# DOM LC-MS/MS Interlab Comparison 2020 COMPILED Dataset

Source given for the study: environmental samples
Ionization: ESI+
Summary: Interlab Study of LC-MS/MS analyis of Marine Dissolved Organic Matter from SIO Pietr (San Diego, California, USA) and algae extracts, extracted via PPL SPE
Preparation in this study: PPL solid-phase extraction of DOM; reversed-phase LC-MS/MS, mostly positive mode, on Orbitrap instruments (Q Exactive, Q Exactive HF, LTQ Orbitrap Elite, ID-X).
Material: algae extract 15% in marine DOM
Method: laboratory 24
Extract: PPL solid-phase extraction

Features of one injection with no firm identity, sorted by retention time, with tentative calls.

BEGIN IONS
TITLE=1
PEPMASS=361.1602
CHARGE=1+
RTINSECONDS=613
84.045 39
116.071 68 C5H10NO2+
126.055 137 C6H8NO2+
138.055 999 C7H8NO2+
144.066 278 C6H10NO3+
168.066 313 C8H10NO3+
176.092 268 C7H14NO4+
186.076 168 C8H12NO4+
191.070 38
255.101 52
269.116 46
287.091 38
297.149 48
315.087 39
315.120 86
329.113 49
343.094 39
343.116 43
END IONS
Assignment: Ion formula probably C15H25N2O8+.
Structure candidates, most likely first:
COC(=O)C(C)NC(=O)C(C)OC1C(O)C2COC(O2)C1NC(C)=O as [M+H]+ (in silico) (0.09)
COC(=O)C(C)NC(=O)C(C)OC1C(O)C(CO)OC(O)C1NC(C)=O as [M+H-H2O]+ (in silico) (0.04)
other (0.87)

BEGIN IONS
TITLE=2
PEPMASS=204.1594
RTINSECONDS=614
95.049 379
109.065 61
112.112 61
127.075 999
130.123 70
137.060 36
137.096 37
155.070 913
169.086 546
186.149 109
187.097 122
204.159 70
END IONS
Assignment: Ion C10H22NO3+, likely [M+H]+ of C10H21NO3; structure open.

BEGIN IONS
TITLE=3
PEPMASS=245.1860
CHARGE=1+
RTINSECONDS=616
72.081 167 C4H10N+
86.096 999 C5H12N+
87.044 44 C4H7O2+
115.039 131 C5H7O3+
132.102 656 C6H14NO2+
139.075 42
153.055 107
157.102 41
167.070 206
181.086 66
185.165 83 C10H21N2O+
195.066 38
199.075 49
199.112 55
213.076 44
217.086 39
227.092 58
245.186 258 precursor
END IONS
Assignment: Ion C12H25N2O3+, likely [M+H]+ of C12H24N2O3; structure open. Class: Carboxylic acids and derivatives.
Structure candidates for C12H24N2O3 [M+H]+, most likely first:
H-Leu-Ile-OH, CCC(C)C(NC(=O)C(N)CC(C)C)C(=O)O (0.13)
other (0.87)

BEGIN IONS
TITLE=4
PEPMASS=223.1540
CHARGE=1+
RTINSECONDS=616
59.049 799 C3H7O+
89.060 31
103.075 999 C5H11O2+
135.081 42 C9H11O+
147.102 99 C7H15O3+
149.023 840
163.039 39
163.075 65
177.055 353
177.091 63
205.050 34
205.086 56
205.097 83
END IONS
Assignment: [M+H]+ of C10H22O5; a weak lead is Tetraglyme, COCCOCCOCCOCCOC or something close to it.

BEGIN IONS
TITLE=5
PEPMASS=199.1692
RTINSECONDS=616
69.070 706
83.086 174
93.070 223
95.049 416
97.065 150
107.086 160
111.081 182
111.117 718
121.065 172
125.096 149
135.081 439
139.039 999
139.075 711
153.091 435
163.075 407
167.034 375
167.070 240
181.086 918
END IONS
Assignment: Ion C12H23O2+, likely [M+H]+ of C12H22O2; structure open. Much of the strong signal is not assigned to this ion.

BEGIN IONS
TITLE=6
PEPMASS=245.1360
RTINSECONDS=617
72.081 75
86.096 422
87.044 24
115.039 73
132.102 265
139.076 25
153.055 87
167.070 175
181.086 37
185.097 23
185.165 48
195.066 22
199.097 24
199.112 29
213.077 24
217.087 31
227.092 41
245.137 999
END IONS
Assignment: By mass alone: 86.096 C5H12N+, 72.081 C4H10N+.

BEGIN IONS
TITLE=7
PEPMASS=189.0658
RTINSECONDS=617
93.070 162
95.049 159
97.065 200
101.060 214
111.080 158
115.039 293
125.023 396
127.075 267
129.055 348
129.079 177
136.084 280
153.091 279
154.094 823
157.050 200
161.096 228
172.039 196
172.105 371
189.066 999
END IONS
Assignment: Precursor loses NH3 to 172.039. By mass alone: 111.080 C7H11O+, 101.060 C5H9O2+, 97.065 C6H9O+, 95.049 C6H7O+, 93.070 C7H9+.

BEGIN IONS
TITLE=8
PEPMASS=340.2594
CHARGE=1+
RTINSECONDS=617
96.081 78 C6H10N+
113.107 43 C6H13N2+
114.091 107 C6H12NO+
208.133 42 C12H18NO2+
209.165 356 C12H21N2O+
226.144 98 C12H20NO3+
226.191 42 C12H24N3O+
227.175 160 C12H23N2O2+
262.106 41
280.118 42
290.102 57
294.132 38
308.113 92
322.093 70
322.128 160
322.166 37
322.249 802 C18H32N3O2+
340.260 999 precursor
END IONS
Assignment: Ion formula probably C18H34N3O3+.
Structure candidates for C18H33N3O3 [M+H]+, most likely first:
O=C1CCCCCNC(=O)CCCCCNC(=O)CCCCCN1 (0.10)
other (0.90)

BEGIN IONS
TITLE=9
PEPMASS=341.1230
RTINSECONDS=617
175.076 318 C11H11O2+
177.091 272 C11H13O2+
189.091 404 C12H13O2+
203.107 272 C13H15O2+
217.086 508 C13H13O3+
231.102 510 C14H15O3+
235.097 361 C13H15O4+
245.081 390 C14H13O4+
249.112 384 C14H17O4+
259.097 453 C15H15O4+
263.090 446
277.107 789 C15H17O5+
295.115 551
305.101 601 C16H17O6+
323.078 272
323.110 999
323.253 972
341.121 372 precursor
END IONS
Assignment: Ion C16H21O8+, likely [M+H]+ of C16H20O8; structure open.

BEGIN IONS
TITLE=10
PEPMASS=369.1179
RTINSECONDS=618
201.091 369 C13H13O2+
217.086 387 C13H13O3+
231.102 466 C14H15O3+
245.081 438 C14H13O4+
259.096 508 C15H15O4+
263.091 349 C14H15O5+
273.075 347 C15H13O5+
277.107 434 C15H17O5+
287.091 363 C16H15O5+
291.084 435
305.101 818 C16H17O6+
323.112 673
333.096 586
333.132 489
337.140 359
351.105 999
351.145 412
369.116 403 precursor
END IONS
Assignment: Ion C17H21O9+, likely [M+H]+ of C17H20O9; structure open.

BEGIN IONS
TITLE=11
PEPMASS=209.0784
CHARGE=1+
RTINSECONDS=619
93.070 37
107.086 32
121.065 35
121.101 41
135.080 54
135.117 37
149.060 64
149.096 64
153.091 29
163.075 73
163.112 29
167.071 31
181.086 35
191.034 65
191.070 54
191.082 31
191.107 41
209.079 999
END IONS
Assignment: Ion formula probably C9H14NaO4+.

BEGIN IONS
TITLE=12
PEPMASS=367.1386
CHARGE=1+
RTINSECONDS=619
201.091 454 C13H13O2+
215.107 475 C14H15O2+
243.102 465 C15H15O3+
257.117 603 C16H17O3+
275.127 370
285.112 545 C17H17O4+
303.085 498
303.121 794
317.113 376
321.095 571
321.134 581 C17H21O6+
331.082 378
331.117 999
335.126 998
349.092 550
349.130 815
349.139 664
349.179 439
END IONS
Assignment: Ion C18H23O8+, likely [M+H]+ of C18H22O8; structure open.
Structure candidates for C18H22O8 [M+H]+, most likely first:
CC(O)C1OC(=O)CC2=C1C(O)C1OC(=O)C3(C)C(O)C4OC4C2(C)C13 (0.06)
CC(O)c1oc(=O)cc2c1CC1OC(=O)C3(C)C(O)C(O)C(O)C2(C)C13 (in silico) (0.05)
other (0.89)

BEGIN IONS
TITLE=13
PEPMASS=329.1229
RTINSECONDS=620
89.060 192 C4H9O2+
98.984 999
117.055 639 C5H9O3+
118.058 405
174.992 191
176.990 120
191.070 120 C11H11O3+
205.086 156 C12H13O3+
219.102 126 C13H15O3+
233.081 125 C13H13O4+
237.112 122 C13H17O4+
247.097 130 C14H15O4+
251.092 118 C13H15O5+
265.107 235 C14H17O5+
283.118 161 C14H19O6+
293.102 207 C15H17O6+
311.111 247
312.173 342
END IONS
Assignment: Ion C15H21O8+, likely [M+H]+ of C15H20O8; structure open.

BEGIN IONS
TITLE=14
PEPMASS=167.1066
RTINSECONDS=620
79.054 97 C6H7+
93.070 212 C7H9+
97.028 87 C5H5O2+
105.033 84 C7H5O+
107.049 803 C7H7O+
107.086 454 C8H11+
109.065 238 C7H9O+
111.021 102
121.065 136 C8H9O+
121.101 333 C9H13+
125.060 101 C7H9O2+
125.096 100 C8H13O+
139.075 273 C8H11O2+
149.024 117
149.060 221
149.096 282 C10H13O+
149.133 160
167.107 999 precursor
END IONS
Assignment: Ion C10H15O2+, likely [M+H]+ of C10H14O2; structure open.

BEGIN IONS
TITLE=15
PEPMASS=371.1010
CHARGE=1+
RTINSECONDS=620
73.047 152
91.057 999 C4H11S+
167.056 52
247.096 61 C12H17F2OS+
261.076 49 C12H15F2O2S+
261.112 53 C13H19F2OS+
268.978 103
285.010 888
289.107 58 C14H19F2O2S+
293.102 52
299.062 141
303.020 196
307.081 47
307.117 99
335.111 71
353.086 64
353.120 62
355.070 847 C14H15F3N2NaO2S+
END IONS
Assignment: [M+Na]+ of C15H19F3N2O2S; a weak lead is COC(=O)CCN1CCN(c2cccc(SC(F)(F)F)c2)CC1 or something close to it.

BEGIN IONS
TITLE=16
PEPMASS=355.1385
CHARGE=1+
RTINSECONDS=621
91.058 999
189.091 280 C12H13O2+
203.107 272 C13H15O2+
217.086 283 C13H13O3+
227.107 264 C15H15O2+
231.102 306 C14H15O3+
245.118 292 C15H17O3+
259.097 313 C15H15O4+
263.091 269 C14H15O5+
273.112 388 C16H17O4+
285.010 952
291.087 322 C15H15O6+
291.122 513 C16H19O5+
309.096 433 C15H17O7+
319.117 496
323.126 306
337.090 371
337.129 554 C17H21O7+
END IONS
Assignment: Ion C17H23O8+, likely [M+H]+ of C17H22O8; structure open.

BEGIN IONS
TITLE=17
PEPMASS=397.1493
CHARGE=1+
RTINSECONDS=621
201.091 407 C13H13O2+
259.096 501 C15H15O4+
273.112 466 C16H17O4+
283.096 383 C17H15O4+
287.128 569 C17H19O4+
301.106 407 C17H17O5+
305.100 520
315.122 565 C18H19O5+
319.080 413
333.096 869
333.131 846
351.106 522
351.142 466
361.091 527
361.127 999
365.136 619
379.099 757
379.142 843
END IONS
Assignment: Ion C19H25O9+, likely [M+H]+ of C19H24O9; structure open.

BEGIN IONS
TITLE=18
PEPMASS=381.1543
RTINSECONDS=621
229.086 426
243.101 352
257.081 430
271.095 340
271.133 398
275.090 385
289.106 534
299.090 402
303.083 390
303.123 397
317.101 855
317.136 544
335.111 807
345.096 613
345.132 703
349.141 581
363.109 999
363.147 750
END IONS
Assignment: Ion C19H25O8+, likely [M+H]+ of C19H24O8; structure open.

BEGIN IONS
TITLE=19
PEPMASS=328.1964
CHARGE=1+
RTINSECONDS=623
59.049 107 C3H7O+
89.060 256 C4H9O2+ from *CCOCCO
117.055 999 C5H9O3+
133.086 213 C6H13O3+ from *CCOCCOCCO
161.081 115 C7H13O4+
177.112 90 C8H17O4+ from *CCOCCOCCOCCO
217.057 44
282.134 35
296.113 53
310.128 71
310.201 35
311.113 42
311.170 399 C13H27O8+
END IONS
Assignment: [M+NH4]+ of C13H26O8, probably COC(=O)COCCOCCOCCOCCOCCO. Class: Carboxylic acids and derivatives.
Structure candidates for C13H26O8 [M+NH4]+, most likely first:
COC(=O)COCCOCCOCCOCCOCCO (0.70)
other (0.30)

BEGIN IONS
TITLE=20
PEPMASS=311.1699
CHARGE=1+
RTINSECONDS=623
59.049 132 C3H7O+
89.060 240 C4H9O2+
117.055 999 C5H9O3+
133.086 122 C6H13O3+
161.081 61 C7H13O4+
177.092 42 C11H13O2+
201.091 48
203.107 43
205.087 87
219.102 66
229.087 46
233.081 76
247.097 87
265.107 94
275.091 63
275.127 43
279.101 41
293.099 109
END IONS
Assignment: [M+H]+ of C13H26O8; a weak lead is COC(=O)COCCOCCOCCOCCOCCO or something close to it.
Structure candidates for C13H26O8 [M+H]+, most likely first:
COC(=O)COCCOCCOCCOCCOCCO (0.20)
other (0.80)

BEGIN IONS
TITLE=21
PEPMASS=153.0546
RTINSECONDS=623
79.054 138 C6H7+
83.049 99 C5H7O+
93.034 141 C6H5O+
93.070 681
95.049 301 C6H7O+
95.086 120
97.065 302 C6H9O+
107.049 201 C7H7O+
107.086 699
109.101 234
111.044 841 C6H7O2+
111.080 371
121.028 130 C7H5O2+
125.060 927 C7H9O2+
125.096 192
135.080 991
135.117 227
153.055 999 precursor
END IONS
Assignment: Composition C8H9O3+; not identified further.

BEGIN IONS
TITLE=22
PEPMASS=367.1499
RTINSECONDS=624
201.091 153 C13H13O2+
215.107 136 C14H15O2+
217.086 135 C13H13O3+
257.117 157 C16H17O3+
261.112 136 C15H17O4+
275.127 135
285.112 182
289.105 143
303.085 167
303.121 235
317.116 133
321.096 197
321.134 189
331.116 273
335.125 417
349.092 191
349.129 373
367.150 999 precursor
END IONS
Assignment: Ion formula probably C17H23N2O7+. This spectrum alone may not be enough to confirm it.

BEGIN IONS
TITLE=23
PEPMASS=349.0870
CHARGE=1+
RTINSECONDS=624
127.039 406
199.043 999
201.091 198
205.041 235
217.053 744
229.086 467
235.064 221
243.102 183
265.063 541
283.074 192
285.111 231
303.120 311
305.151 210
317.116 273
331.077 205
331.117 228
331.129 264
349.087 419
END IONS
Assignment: Probably not a sample metabolite as such: calcium adduct ion, CaC12H23NO6S+.

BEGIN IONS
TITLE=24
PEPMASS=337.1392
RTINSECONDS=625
189.091 95 C12H13O2+
203.107 95 C13H15O2+
213.091 106 C14H13O2+
217.086 90 C13H13O3+
227.107 94 C15H15O2+
231.102 138 C14H15O3+
245.117 118 C15H17O3+
259.094 94
273.112 229
291.123 165
301.106 115
305.115 251
305.150 90
319.082 89
319.117 145
319.130 199
320.113 113 C16H18NO6+
337.140 999 precursor
END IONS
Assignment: Ion C16H21N2O6+, likely [M+H]+ of C16H20N2O6; structure open. This scan alone may not settle the call.

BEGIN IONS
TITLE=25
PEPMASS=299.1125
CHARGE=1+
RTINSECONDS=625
151.076 538 C9H11O2+
175.076 617 C11H11O2+
179.071 362 C10H11O3+
182.081 393
189.091 551 C12H13O2+
193.086 622 C11H13O3+
203.071 408 C12H11O3+
207.101 454 C12H15O3+
215.878 492
221.081 738 C12H13O4+
235.097 783 C13H15O4+
239.091 510 C12H15O5+
249.076 373 C13H13O5+
253.107 780 C13H17O5+
263.091 588 C14H15O5+
267.086 353 C13H15O6+
281.102 999 C14H17O6+
299.112 781 precursor
END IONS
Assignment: Ion C14H19O7+, likely [M+H]+ of C14H18O7; structure open.
